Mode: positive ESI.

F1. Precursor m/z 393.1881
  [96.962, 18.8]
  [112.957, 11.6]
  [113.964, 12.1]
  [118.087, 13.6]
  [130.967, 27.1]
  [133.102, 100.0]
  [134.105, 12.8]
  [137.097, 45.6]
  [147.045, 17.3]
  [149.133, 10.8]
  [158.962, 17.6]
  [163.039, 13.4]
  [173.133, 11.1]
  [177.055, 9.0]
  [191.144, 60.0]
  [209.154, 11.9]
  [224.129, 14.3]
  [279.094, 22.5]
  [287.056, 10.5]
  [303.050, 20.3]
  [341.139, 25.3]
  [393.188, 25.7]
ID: Low-mass fragments fit 173.133 C13H17+, 149.133 C11H17+, 133.102 C10H13+, 118.087 C5H12NO2+. No confident formula. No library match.
